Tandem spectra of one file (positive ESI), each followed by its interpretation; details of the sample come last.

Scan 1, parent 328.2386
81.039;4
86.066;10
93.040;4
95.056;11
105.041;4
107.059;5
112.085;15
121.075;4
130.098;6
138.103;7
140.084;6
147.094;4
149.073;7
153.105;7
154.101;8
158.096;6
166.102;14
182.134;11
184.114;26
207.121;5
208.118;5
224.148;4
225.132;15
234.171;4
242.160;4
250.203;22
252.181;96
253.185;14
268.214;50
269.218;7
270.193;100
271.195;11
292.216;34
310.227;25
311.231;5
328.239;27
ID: Losses from the precursor: H2O to 310.227. Small ions: 158.096 C11H12N+, 130.098 C5H12N3O+. RT 3.2 min.

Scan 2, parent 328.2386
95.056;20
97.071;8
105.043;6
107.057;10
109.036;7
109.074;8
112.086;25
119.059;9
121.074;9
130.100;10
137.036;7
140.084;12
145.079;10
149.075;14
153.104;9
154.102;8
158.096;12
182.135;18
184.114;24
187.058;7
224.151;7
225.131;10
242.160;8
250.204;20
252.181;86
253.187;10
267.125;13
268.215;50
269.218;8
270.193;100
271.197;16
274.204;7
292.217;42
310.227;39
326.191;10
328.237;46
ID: Losses from the precursor: H2O to 310.227, 2 H2O to 292.217. Small ions: 158.096 C11H12N+. RT 3.3 min.

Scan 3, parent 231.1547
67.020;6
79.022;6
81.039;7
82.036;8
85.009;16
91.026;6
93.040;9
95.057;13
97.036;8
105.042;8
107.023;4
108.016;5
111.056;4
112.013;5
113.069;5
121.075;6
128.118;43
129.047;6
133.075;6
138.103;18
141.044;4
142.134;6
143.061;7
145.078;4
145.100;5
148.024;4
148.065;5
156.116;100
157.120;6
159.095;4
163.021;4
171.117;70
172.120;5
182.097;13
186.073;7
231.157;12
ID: Small ions: 128.118 C6H14N3+. RT 3.3 min.

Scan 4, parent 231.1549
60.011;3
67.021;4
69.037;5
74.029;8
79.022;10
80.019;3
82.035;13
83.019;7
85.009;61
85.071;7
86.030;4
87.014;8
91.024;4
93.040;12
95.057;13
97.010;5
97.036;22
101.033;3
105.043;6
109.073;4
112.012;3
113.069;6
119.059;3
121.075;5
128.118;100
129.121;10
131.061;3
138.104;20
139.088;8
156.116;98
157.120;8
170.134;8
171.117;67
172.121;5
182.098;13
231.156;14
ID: Small ions: 128.118 C6H14N3+. RT 3.3 min.

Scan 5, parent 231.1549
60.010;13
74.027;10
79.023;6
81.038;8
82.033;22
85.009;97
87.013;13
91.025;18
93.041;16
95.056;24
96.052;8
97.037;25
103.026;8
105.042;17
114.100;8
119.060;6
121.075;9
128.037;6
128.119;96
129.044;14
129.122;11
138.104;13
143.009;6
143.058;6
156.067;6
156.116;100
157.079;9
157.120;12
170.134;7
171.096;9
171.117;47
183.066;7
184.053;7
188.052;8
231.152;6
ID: No confident match or formula. RT 3.4 min.

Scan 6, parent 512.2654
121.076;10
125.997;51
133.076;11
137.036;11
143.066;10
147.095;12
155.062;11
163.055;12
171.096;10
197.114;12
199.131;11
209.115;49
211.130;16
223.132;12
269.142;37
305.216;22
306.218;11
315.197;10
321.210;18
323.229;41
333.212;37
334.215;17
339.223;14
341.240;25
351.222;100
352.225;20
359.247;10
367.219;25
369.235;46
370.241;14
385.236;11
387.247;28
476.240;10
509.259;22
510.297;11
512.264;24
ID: Small ions: 133.076 C8H9N2+, 121.076 C7H9N2+. RT 3.4 min.

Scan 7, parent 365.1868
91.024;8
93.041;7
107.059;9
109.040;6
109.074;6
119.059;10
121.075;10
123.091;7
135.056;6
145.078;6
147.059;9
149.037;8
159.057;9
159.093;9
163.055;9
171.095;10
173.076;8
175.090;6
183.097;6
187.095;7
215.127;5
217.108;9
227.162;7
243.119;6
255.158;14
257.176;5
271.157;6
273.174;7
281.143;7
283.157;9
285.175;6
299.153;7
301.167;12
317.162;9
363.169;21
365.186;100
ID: C22H25N2O3+; most likely C22H24N2O3 as [M+H]+. No structure assigned. RT 3.4 min.

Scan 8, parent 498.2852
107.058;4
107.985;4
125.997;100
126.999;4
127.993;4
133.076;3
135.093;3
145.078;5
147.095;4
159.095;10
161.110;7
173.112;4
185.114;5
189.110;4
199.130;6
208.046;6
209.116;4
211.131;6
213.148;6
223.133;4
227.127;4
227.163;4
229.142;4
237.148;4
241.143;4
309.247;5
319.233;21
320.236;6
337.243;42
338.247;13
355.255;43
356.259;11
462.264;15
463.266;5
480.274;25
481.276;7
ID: Losses from the precursor: H2O to 480.274, 2 H2O to 462.264. RT 3.7 min.

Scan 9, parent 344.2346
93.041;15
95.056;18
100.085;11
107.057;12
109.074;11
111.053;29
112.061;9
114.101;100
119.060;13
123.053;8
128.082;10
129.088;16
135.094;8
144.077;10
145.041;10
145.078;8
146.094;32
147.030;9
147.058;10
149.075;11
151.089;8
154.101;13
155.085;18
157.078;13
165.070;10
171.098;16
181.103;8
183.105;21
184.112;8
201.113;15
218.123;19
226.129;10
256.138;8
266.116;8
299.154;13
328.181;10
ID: Small ions: 165.070 C13H9+, 144.077 C5H10N3O2+, 128.082 C5H10N3O+, 119.060 C7H7N2+. RT 3.7 min.

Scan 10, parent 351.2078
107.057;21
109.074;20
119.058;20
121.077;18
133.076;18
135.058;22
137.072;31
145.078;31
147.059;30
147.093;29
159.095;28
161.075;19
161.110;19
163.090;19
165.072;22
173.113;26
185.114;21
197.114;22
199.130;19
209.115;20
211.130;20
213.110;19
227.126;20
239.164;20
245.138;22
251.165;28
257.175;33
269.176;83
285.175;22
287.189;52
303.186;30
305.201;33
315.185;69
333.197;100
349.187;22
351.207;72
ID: Losses from the precursor: H2O to 333.197, 2 H2O to 315.185, CH2O2 to 305.201. Small ions: 133.076 C8H9N2+. RT 3.7 min.

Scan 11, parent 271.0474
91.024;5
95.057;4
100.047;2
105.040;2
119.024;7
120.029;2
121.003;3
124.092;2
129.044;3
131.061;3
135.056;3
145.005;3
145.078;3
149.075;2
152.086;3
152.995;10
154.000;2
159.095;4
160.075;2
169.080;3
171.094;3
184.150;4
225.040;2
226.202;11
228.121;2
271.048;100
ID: Small ions: 160.075 C10H10NO+, 129.044 C8H5N2+. RT 3.7 min.

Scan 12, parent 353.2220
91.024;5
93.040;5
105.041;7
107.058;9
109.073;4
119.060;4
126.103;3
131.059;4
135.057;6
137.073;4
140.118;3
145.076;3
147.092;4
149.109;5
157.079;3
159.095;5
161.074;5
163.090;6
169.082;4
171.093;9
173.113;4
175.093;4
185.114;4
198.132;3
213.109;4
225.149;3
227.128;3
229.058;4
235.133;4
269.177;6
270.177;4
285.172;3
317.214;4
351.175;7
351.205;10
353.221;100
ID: Small ions: 145.076 C9H9N2+, 140.118 C7H14N3+, 126.103 C6H12N3+. RT 3.8 min.

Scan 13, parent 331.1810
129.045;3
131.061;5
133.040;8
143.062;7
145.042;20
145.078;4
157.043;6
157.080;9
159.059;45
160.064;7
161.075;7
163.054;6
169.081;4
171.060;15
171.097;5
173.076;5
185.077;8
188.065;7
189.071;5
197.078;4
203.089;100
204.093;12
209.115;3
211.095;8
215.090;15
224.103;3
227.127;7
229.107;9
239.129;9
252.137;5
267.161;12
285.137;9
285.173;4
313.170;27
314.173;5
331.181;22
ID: Losses from the precursor: H2O to 313.170. Tentative formulas, best first: C14H27N4O3S+ (score 0.25, explains 50%). RT 4.0 min.

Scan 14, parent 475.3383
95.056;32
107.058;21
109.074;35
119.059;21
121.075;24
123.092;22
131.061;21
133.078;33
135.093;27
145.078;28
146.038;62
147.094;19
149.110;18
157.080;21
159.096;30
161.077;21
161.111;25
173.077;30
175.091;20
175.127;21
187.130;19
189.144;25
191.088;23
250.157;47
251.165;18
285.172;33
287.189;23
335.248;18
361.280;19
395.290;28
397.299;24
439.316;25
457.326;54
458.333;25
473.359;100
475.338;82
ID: Losses from the precursor: H2O to 457.326, 2 H2O to 439.316. Small ions: 131.061 C8H7N2+, 123.092 C7H11N2+. RT 4.1 min.

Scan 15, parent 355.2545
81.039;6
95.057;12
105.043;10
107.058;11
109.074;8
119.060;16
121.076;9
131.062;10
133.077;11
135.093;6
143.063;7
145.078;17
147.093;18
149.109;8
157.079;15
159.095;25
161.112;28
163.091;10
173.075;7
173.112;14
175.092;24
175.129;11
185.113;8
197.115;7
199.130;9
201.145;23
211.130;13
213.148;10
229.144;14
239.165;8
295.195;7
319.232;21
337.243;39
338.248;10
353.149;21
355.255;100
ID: Losses from the precursor: H2O to 337.243, 2 H2O to 319.232. Small ions: 121.076 C7H9N2+. RT 4.2 min.

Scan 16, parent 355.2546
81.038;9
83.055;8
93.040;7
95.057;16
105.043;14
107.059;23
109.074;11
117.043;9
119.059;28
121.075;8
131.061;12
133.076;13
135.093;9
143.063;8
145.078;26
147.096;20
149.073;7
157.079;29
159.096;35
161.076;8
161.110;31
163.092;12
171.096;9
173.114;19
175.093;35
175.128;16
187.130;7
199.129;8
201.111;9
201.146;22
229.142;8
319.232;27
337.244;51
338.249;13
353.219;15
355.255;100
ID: Losses from the precursor: H2O to 337.244, 2 H2O to 319.232. Small ions: 133.076 C8H9N2+, 131.061 C8H7N2+. RT 4.2 min.

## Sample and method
Organism: Trachymyrmex septentrionalis and its fungal garden
Mass spectrometer: impact HD
Latitude and longitude as deposited: 39.71 N, 74.66 W
Extract: dichloromethane:methanol 2:1
Material: fungus garden
Data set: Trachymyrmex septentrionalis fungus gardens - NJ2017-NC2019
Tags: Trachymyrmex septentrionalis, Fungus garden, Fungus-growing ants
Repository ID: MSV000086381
